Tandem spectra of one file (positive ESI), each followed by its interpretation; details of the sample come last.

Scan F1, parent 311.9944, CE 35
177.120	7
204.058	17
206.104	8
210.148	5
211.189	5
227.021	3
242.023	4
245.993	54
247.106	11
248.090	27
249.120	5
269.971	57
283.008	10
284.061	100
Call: Reads as inorganic or metal-containing ion. A better scan would help confirm this. Estimated probability 0.78. RT = 55.4 min

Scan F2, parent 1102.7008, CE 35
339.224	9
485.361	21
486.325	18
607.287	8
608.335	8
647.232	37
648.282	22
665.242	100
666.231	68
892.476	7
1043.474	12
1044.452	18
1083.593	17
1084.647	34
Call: [M+H]+ of C60H92N8O11; a weak lead is Aureobasidin A, CCC(C)C1NC(=O)C2CCCN2C(=O)C(Cc2ccccc2)N(C)C(=O)C(Cc2ccccc2)NC(=O)C(C(C)C)N(C)C(=O)C(C(C)CC)OC(=O)C(C(C)(C)O)N(C)C(=O)C(CC(C)C)NC(=O)C(C(C)C)N(C)C1=O or something close to it. The selected precursor is its M+1 isotope peak. Estimated probability 0.52. RT = 55.4 min

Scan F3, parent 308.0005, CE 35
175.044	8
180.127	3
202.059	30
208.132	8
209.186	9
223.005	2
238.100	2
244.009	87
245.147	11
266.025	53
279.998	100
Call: Reads as inorganic or metal-containing ion. A better scan would help confirm this. Estimated probability 0.78. RT = 55.4 min

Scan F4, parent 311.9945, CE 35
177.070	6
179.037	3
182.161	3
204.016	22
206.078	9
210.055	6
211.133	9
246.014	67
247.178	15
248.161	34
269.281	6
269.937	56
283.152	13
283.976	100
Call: Reads as inorganic or metal-containing ion. A better scan would help confirm this. Estimated probability 0.78. RT = 55.4 min

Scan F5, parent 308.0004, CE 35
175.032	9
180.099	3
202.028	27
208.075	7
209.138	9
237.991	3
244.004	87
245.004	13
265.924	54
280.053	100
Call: Reads as inorganic or metal-containing ion. A better scan would help confirm this. Estimated probability 0.78. RT = 55.4 min

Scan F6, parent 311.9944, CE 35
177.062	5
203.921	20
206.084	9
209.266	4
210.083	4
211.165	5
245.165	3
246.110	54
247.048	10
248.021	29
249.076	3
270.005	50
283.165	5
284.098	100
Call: Reads as inorganic or metal-containing ion. A better scan would help confirm this. Estimated probability 0.78. RT = 55.4 min

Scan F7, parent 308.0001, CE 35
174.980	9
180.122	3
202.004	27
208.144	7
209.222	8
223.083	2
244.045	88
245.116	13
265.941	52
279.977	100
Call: Reads as inorganic or metal-containing ion. A better scan would help confirm this. Estimated probability 0.78. RT = 55.4 min

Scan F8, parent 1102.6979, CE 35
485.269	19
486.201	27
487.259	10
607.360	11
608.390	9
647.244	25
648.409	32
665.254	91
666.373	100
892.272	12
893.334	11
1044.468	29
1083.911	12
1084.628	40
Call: [M+H]+ of C60H92N8O11; a weak lead is Aureobasidin A, CCC(C)C1NC(=O)C2CCCN2C(=O)C(Cc2ccccc2)N(C)C(=O)C(Cc2ccccc2)NC(=O)C(C(C)C)N(C)C(=O)C(C(C)CC)OC(=O)C(C(C)(C)O)N(C)C(=O)C(CC(C)C)NC(=O)C(C(C)C)N(C)C1=O or something close to it. The selected precursor is its M+1 isotope peak. Estimated probability 0.52. RT = 55.4 min

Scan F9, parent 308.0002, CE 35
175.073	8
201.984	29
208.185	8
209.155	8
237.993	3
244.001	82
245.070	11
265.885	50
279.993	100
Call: Reads as inorganic or metal-containing ion. A better scan would help confirm this. Estimated probability 0.78. RT = 55.4 min

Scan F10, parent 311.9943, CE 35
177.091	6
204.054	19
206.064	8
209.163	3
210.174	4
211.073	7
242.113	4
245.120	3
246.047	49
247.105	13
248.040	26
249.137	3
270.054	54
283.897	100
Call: Reads as inorganic or metal-containing ion. A better scan would help confirm this. Estimated probability 0.78. RT = 55.4 min

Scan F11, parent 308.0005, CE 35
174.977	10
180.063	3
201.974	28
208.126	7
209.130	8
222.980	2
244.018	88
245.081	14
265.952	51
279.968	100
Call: Reads as inorganic or metal-containing ion. A better scan would help confirm this. Estimated probability 0.78. RT = 55.5 min

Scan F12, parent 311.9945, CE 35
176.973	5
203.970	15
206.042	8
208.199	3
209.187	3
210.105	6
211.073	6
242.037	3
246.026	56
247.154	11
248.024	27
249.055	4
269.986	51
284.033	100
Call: Reads as inorganic or metal-containing ion. A better scan would help confirm this. Estimated probability 0.78. RT = 55.5 min

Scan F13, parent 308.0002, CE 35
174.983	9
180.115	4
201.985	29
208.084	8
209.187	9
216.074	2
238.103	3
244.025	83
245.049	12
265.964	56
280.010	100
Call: Reads as inorganic or metal-containing ion. A better scan would help confirm this. Estimated probability 0.78. RT = 55.5 min

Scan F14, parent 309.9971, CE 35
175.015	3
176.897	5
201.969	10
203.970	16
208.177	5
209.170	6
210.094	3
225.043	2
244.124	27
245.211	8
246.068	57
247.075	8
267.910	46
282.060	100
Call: Reads as inorganic or metal-containing ion. A better scan would help confirm this. Estimated probability 0.78. RT = 55.5 min

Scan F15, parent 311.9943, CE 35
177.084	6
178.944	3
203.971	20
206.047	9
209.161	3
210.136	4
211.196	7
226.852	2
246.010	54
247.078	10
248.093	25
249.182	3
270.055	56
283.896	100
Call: Reads as inorganic or metal-containing ion. A better scan would help confirm this. Estimated probability 0.78. RT = 55.5 min

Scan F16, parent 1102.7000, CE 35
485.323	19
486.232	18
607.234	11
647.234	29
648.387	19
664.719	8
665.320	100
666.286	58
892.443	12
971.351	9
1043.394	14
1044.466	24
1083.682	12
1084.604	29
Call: [M+H]+ of C60H92N8O11; a weak lead is Aureobasidin A, CCC(C)C1NC(=O)C2CCCN2C(=O)C(Cc2ccccc2)N(C)C(=O)C(Cc2ccccc2)NC(=O)C(C(C)C)N(C)C(=O)C(C(C)CC)OC(=O)C(C(C)(C)O)N(C)C(=O)C(CC(C)C)NC(=O)C(C(C)C)N(C)C1=O or something close to it. The selected precursor is its M+1 isotope peak. Estimated probability 0.52. RT = 55.5 min

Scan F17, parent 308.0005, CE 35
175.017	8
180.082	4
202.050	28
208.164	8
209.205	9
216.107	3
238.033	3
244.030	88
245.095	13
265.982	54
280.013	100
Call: Reads as inorganic or metal-containing ion. A better scan would help confirm this. Estimated probability 0.78. RT = 55.5 min

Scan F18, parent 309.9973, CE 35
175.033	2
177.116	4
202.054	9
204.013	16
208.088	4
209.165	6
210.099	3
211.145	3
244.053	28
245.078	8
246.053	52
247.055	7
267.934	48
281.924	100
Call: Reads as inorganic or metal-containing ion. A better scan would help confirm this. Estimated probability 0.78. RT = 55.5 min

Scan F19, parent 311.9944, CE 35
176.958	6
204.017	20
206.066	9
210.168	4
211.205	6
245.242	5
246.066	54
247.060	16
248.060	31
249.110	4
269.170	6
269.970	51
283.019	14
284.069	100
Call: Reads as inorganic or metal-containing ion. A better scan would help confirm this. Estimated probability 0.78. RT = 55.5 min

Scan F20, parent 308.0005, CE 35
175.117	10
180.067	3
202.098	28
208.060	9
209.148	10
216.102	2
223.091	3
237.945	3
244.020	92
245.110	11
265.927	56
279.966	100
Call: Reads as inorganic or metal-containing ion. A better scan would help confirm this. Estimated probability 0.78. RT = 55.5 min

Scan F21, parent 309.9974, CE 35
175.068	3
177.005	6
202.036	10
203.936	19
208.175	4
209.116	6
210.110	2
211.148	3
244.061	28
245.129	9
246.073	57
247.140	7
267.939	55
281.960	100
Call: Reads as inorganic or metal-containing ion. A better scan would help confirm this. Estimated probability 0.78. RT = 55.5 min

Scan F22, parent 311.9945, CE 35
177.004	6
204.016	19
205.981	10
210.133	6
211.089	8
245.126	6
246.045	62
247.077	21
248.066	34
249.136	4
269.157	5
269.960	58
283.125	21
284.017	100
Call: Reads as inorganic or metal-containing ion. A better scan would help confirm this. Estimated probability 0.78. RT = 55.5 min

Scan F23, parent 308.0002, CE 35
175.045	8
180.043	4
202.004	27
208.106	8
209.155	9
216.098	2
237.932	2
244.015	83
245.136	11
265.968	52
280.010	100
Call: Reads as inorganic or metal-containing ion. A better scan would help confirm this. Estimated probability 0.78. RT = 55.6 min

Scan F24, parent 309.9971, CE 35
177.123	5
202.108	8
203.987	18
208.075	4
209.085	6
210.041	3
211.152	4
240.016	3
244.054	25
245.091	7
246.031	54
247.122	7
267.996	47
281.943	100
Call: Reads as inorganic or metal-containing ion. A better scan would help confirm this. Estimated probability 0.78. RT = 55.6 min

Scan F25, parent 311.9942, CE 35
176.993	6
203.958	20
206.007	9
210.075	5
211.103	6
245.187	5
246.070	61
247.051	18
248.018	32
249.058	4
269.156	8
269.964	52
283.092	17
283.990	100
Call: Reads as inorganic or metal-containing ion. A better scan would help confirm this. Estimated probability 0.78. RT = 55.6 min

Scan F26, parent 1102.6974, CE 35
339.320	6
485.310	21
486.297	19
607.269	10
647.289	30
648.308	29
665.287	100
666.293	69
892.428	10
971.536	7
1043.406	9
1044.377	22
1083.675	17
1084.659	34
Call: [M+H]+ of C60H92N8O11; a weak lead is Aureobasidin A, CCC(C)C1NC(=O)C2CCCN2C(=O)C(Cc2ccccc2)N(C)C(=O)C(Cc2ccccc2)NC(=O)C(C(C)C)N(C)C(=O)C(C(C)CC)OC(=O)C(C(C)(C)O)N(C)C(=O)C(CC(C)C)NC(=O)C(C(C)C)N(C)C1=O or something close to it. The selected precursor is its M+1 isotope peak. Estimated probability 0.52. RT = 55.6 min

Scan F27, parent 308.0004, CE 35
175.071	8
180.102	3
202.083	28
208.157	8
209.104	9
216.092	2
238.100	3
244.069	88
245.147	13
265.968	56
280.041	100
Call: Reads as inorganic or metal-containing ion. A better scan would help confirm this. Estimated probability 0.78. RT = 55.6 min

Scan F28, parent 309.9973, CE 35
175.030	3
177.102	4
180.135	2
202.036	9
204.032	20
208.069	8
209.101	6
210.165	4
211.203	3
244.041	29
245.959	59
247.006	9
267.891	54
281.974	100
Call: Reads as inorganic or metal-containing ion. A better scan would help confirm this. Estimated probability 0.78. RT = 55.6 min

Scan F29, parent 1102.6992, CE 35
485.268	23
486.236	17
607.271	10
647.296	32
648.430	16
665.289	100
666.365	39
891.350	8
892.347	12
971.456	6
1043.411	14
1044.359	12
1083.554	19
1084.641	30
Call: [M+H]+ of C60H92N8O11; a weak lead is Aureobasidin A, CCC(C)C1NC(=O)C2CCCN2C(=O)C(Cc2ccccc2)N(C)C(=O)C(Cc2ccccc2)NC(=O)C(C(C)C)N(C)C(=O)C(C(C)CC)OC(=O)C(C(C)(C)O)N(C)C(=O)C(CC(C)C)NC(=O)C(C(C)C)N(C)C1=O or something close to it. The selected precursor is its M+1 isotope peak. Estimated probability 0.52. RT = 55.6 min

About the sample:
Source given for the study: Brassica oleracea var. capitata
MS platform: LTQ-FT (Thermo Fisher Scientific)
Sample: organism: Brassica oleracea var. capitata; tissue: leaf; cultivar: K7-705
Data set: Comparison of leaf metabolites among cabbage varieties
